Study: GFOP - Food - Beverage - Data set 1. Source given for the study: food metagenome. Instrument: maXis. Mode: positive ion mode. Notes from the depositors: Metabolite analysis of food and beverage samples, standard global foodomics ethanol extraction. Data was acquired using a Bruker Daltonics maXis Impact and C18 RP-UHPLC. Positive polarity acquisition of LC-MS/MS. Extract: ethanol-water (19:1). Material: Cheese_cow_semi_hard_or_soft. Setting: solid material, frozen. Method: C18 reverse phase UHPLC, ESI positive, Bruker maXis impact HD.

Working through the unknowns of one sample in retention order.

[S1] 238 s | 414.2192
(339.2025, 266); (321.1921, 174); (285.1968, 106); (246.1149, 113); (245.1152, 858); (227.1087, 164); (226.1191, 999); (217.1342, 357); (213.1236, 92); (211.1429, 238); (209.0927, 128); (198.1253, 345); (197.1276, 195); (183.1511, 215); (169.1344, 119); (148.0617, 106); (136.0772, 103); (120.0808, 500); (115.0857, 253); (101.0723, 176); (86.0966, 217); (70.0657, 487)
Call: Low-mass fragments fit 148.0617 C6H6N5+, 120.0808 C8H10N+, 86.0966 C5H12N+. Commonly read as 120.0808 (phenylalanine immonium), 86.0966 (leucine or isoleucine immonium), though other structures fit.

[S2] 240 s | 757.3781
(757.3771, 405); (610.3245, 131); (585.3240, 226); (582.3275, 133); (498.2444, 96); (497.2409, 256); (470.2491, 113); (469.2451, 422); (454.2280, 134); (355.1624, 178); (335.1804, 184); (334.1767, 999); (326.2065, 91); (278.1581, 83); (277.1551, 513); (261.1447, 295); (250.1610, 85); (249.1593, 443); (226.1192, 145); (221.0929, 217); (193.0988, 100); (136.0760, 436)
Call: Fragment formulas: 334.1767 C17H24N3O4+, 277.1551 C15H21N2O3+, 249.1593 C14H21N2O2+. [M+H]+ of C37H52N6O11; a weak lead is CC(C)CC(NC(=O)C(N)Cc1ccc(O)cc1)C(=O)NCC(=O)NC(Cc1ccc(O)cc1)C(=O)NC(CC(C)C)C(=O)NC(CCC(=O)O)C(=O)O or something close to it. Class: Polypeptides. Confidence 0.66.
Structure candidates for C37H52N6O11 [M+H]+, most likely first: 0.66 CC(C)CC(NC(=O)C(N)Cc1ccc(O)cc1)C(=O)NCC(=O)NC(Cc1ccc(O)cc1)C(=O)NC(CC(C)C)C(=O)NC(CCC(=O)O)C(=O)O; 0.34 none of these

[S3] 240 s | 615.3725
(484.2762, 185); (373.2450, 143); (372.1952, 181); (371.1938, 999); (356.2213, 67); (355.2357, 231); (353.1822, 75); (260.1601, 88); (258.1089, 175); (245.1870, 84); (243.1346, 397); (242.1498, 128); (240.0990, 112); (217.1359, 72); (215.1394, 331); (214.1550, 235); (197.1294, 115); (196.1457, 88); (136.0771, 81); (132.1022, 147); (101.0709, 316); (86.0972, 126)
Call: Fragments: 484.2762 C22H38N5O7+, 215.1394 C10H19N2O3+, 214.1550 C10H20N3O2+, 101.0709 C4H9N2O+. [M+H]+ of C28H50N6O9; a weak lead is CC(C)CC(N)C(=O)NC(CCC(=O)O)C(=O)NC(CCC(N)=O)C(=O)NC(CC(C)C)C(=O)NC(CC(C)C)C(=O)O or something close to it. Confidence 0.51.
Structure candidates for C28H50N6O9 [M+H]+, most likely first: 0.21 CC(C)CC(N)C(=O)NC(CCC(=O)O)C(=O)NC(CCC(N)=O)C(=O)NC(CC(C)C)C(=O)NC(CC(C)C)C(=O)O; 0.79 none of these

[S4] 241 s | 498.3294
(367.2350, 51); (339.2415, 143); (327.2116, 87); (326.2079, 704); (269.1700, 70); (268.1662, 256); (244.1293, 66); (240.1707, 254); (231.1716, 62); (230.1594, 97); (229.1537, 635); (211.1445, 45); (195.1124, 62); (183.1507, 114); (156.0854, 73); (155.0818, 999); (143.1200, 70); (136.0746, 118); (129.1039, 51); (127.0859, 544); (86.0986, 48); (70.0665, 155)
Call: C24H44N5O6+; most likely C24H43N5O6 as [M+H]+. No structure assigned. Class: Polypeptides. This scan alone may not settle the call. Confidence 0.88.

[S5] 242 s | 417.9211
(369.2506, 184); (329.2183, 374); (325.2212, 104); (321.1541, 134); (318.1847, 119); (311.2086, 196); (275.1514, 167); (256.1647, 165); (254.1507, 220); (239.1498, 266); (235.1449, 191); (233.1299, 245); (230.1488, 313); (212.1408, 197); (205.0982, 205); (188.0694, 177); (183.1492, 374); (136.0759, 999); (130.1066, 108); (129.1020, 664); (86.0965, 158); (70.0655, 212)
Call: Low-mass fragments fit 136.0759 C8H10NO+, 129.1020 C6H13N2O+, 86.0965 C5H12N+, 70.0655 C4H8N+. Commonly read as 136.0759 (tyrosine immonium), 86.0965 (leucine or isoleucine immonium), 70.0655 (proline immonium), though other structures fit.

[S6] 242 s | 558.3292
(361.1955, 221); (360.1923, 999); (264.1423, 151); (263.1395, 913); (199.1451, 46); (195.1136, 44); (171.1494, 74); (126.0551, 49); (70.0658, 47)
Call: [M+H]+ of C29H43N5O6; probably CC(C)C(N)C(=O)NC(C(=O)N1CCCC1C(=O)N1CCCC1C(=O)NC(Cc1ccccc1)C(=O)O)C(C)C or a near isomer. Confidence 0.79.
Structure candidates for C29H43N5O6 [M+H]+, most likely first: 0.79 CC(C)C(N)C(=O)NC(C(=O)N1CCCC1C(=O)N1CCCC1C(=O)NC(Cc1ccccc1)C(=O)O)C(C)C; 0.21 none of these

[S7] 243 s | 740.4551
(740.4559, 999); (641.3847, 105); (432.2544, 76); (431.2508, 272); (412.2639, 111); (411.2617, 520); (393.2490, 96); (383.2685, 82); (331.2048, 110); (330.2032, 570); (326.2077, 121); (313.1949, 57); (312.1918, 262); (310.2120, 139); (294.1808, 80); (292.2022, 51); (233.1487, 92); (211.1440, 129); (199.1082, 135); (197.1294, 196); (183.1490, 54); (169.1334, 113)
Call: [M+H]+ of C35H61N7O10; a weak lead is CCC(C)C(NC(=O)C1CCCN1C(=O)C(N)C(C)C)C(=O)NC(C(=O)N1CCCC1C(=O)NC(C(=O)NC(CC(C)C)C(=O)O)C(C)O)C(C)O or something close to it. Confidence 0.51.
Structure candidates for C35H61N7O10 [M+H]+, most likely first: 0.14 CCC(C)C(NC(=O)C1CCCN1C(=O)C(N)C(C)C)C(=O)NC(C(=O)N1CCCC1C(=O)NC(C(=O)NC(CC(C)C)C(=O)O)C(C)O)C(C)O; 0.86 none of these

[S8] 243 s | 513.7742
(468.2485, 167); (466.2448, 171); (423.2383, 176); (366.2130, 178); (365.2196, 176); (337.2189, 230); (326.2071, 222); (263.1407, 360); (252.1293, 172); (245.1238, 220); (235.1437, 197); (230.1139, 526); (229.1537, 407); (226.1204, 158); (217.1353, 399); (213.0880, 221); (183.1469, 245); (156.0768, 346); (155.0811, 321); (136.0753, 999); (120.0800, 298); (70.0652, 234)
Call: Low-mass fragments fit 156.0768 C6H10N3O2+, 155.0811 C7H11N2O2+, 136.0753 C8H10NO+, 70.0652 C4H8N+. Commonly read as 136.0753 (tyrosine immonium), 70.0652 (proline immonium), though other structures fit.

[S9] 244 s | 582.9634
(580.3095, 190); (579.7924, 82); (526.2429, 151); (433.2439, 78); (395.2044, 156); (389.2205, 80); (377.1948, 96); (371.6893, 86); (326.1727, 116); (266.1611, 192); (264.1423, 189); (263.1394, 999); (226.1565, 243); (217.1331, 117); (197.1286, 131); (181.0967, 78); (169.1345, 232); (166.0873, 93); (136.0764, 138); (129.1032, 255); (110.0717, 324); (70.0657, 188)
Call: Low-mass fragments fit 110.0717 C5H8N3+. Commonly read as 110.0717 (histidine immonium), though other structures fit.

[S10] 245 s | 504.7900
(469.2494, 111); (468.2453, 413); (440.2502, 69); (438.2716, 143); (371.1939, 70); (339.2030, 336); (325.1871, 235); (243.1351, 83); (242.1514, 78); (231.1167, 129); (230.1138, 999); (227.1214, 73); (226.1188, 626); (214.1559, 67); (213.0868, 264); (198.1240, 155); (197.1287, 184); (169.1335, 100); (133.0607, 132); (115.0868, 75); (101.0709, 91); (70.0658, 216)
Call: Low-mass fragments fit 169.1335 C9H17N2O+, 115.0868 C5H11N2O+, 101.0709 C4H9N2O+.

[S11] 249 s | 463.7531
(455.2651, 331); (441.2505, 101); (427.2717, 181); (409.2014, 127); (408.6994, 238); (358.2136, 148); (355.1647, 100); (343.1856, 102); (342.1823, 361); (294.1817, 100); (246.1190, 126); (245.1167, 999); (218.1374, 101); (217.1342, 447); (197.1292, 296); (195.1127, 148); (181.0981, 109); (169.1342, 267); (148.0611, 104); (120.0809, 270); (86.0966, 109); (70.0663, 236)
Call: Low-mass fragments fit 120.0809 C8H10N+, 86.0966 C5H12N+. Commonly read as 120.0809 (phenylalanine immonium), though other structures fit.

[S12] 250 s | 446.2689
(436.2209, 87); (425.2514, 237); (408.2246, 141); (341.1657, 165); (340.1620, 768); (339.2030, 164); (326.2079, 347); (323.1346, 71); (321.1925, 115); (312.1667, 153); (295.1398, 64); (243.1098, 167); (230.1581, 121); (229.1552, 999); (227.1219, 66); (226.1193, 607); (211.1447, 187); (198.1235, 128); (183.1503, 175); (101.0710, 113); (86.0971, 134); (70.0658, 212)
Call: Low-mass fragments fit 101.0710 C4H9N2O+.

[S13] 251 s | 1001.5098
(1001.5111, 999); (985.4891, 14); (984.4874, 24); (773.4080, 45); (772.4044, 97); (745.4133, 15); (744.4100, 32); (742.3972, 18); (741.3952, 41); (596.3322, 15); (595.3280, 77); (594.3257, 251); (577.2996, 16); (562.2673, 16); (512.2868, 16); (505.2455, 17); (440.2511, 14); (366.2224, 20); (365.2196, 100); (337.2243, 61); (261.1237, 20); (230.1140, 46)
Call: [M+H]+ of C50H68N10O12; a weak lead is CCC(C)C(NC(=O)C1CCCN1C(=O)CNC(=O)C1CCCN1C(=O)C(Cc1ccccc1)NC(=O)C1CCCN1C(=O)C(N)Cc1ccc(O)cc1)C(=O)N1CCCC1C(=O)NC(CC(N)=O)C(=O)O or something close to it. Class: Carboxylic acids and derivatives. Confidence 0.51.
Structure candidates for C50H68N10O12 [M+H]+, most likely first: 0.26 CCC(C)C(NC(=O)C1CCCN1C(=O)CNC(=O)C1CCCN1C(=O)C(Cc1ccccc1)NC(=O)C1CCCN1C(=O)C(N)Cc1ccc(O)cc1)C(=O)N1CCCC1C(=O)NC(CC(N)=O)C(=O)O; 0.74 none of these

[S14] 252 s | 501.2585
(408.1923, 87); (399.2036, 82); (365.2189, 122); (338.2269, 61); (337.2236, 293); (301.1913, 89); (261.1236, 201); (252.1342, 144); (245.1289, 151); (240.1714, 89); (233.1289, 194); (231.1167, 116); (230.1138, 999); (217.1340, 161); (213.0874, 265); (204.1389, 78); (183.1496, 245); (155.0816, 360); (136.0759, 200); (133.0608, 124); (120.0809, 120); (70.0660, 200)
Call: Low-mass fragments fit 155.0816 C7H11N2O2+, 136.0759 C8H10NO+, 120.0809 C8H10N+. Commonly read as 136.0759 (tyrosine immonium), though other structures fit.

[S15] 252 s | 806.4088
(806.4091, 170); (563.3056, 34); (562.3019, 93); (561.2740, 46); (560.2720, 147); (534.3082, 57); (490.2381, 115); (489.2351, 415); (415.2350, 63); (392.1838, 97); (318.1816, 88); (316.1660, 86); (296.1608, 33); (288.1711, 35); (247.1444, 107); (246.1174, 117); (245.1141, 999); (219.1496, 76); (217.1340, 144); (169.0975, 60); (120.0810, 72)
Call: Assigned ions: 560.2720 C27H38N5O8+, 489.2351 C24H33N4O7+, 392.1838 C20H22N7O2+, 318.1816 C17H24N3O3+, 247.1444 C14H19N2O2+, 217.1340 C13H17N2O+. [M+H]+ of C41H55N7O10; a weak lead is CC(NC(=O)C(NC(=O)C(N)Cc1ccccc1)C(C)C)C(=O)N1CCCC1C(=O)NC(Cc1ccccc1)C(=O)N1CCCC1C(=O)NC(CCC(=O)O)C(=O)O or something close to it. Class: Carboxylic acids and derivatives. Confidence 0.60.
Structure candidates for C41H55N7O10 [M+H]+, most likely first: 0.60 CC(NC(=O)C(NC(=O)C(N)Cc1ccccc1)C(C)C)C(=O)N1CCCC1C(=O)NC(Cc1ccccc1)C(=O)N1CCCC1C(=O)NC(CCC(=O)O)C(=O)O; 0.40 none of these

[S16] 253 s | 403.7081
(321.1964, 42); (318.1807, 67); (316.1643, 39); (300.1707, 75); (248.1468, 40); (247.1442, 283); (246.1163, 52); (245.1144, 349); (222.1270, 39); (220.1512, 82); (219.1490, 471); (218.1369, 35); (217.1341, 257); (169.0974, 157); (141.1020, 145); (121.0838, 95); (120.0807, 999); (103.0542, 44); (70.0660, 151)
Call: Low-mass fragments fit 169.0974 C8H13N2O2+, 141.1020 C7H13N2O+, 120.0807 C8H10N+. Commonly read as 120.0807 (phenylalanine immonium), though other structures fit.

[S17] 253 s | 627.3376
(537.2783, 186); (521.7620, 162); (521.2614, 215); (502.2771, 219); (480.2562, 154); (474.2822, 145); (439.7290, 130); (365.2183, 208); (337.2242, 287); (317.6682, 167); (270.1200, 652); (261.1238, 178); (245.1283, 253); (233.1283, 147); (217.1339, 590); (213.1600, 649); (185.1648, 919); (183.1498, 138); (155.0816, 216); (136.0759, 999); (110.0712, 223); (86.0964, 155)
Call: Low-mass fragments fit 155.0816 C7H11N2O2+, 136.0759 C8H10NO+, 110.0712 C5H8N3+, 86.0964 C5H12N+. Commonly read as 136.0759 (tyrosine immonium), 110.0712 (histidine immonium), 86.0964 (leucine or isoleucine immonium), though other structures fit.

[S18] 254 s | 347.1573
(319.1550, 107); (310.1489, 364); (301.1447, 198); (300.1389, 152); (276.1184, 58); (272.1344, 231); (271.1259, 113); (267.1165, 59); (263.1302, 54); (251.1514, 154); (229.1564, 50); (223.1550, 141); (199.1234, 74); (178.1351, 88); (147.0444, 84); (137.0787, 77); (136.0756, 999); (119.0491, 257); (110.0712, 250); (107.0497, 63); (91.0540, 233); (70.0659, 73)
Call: Low-mass fragments fit 136.0756 C8H10NO+, 110.0712 C5H8N3+, 91.0540 C7H7+. Commonly read as 136.0756 (tyrosine immonium), 110.0712 (histidine immonium), 91.0540 (benzyl or tropylium), though other structures fit.

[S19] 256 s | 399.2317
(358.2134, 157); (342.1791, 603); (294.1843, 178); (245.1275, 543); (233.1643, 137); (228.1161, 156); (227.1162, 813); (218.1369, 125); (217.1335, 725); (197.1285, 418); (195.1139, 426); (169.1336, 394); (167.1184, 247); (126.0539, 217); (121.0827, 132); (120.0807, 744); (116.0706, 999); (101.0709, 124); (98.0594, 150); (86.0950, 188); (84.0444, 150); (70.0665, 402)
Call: Low-mass fragments fit 169.1336 C9H17N2O+, 167.1184 C9H15N2O+, 120.0807 C8H10N+, 116.0706 C5H10NO2+, 101.0709 C4H9N2O+, 84.0444 C4H6NO+. Commonly read as 120.0807 (phenylalanine immonium), 84.0444 (glutamate or glutamine fragment), though other structures fit.

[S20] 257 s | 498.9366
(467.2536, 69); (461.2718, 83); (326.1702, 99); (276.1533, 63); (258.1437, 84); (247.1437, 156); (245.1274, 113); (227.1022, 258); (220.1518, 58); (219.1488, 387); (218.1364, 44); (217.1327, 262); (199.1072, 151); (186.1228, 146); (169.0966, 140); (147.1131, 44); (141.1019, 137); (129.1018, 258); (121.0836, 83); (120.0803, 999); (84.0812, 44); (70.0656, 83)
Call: Low-mass fragments fit 141.1019 C7H13N2O+, 129.1018 C6H13N2O+, 120.0803 C8H10N+, 70.0656 C4H8N+. Commonly read as 120.0803 (phenylalanine immonium), though other structures fit.

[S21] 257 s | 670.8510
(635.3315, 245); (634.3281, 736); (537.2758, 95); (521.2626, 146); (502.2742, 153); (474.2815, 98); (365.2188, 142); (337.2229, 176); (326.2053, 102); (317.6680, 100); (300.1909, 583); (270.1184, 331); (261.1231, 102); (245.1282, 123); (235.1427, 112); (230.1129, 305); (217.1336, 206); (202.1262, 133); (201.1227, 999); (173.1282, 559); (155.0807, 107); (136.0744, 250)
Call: Low-mass fragments fit 173.1282 C8H17N2O2+.

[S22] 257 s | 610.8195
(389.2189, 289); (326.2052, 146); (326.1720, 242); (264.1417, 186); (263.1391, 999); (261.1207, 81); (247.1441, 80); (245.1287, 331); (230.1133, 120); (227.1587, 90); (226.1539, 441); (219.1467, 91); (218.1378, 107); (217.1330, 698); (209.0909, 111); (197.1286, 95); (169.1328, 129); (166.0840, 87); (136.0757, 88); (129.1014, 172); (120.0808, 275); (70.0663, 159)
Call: Low-mass fragments fit 136.0757 C8H10NO+, 120.0808 C8H10N+. Commonly read as 120.0808 (phenylalanine immonium), though other structures fit.
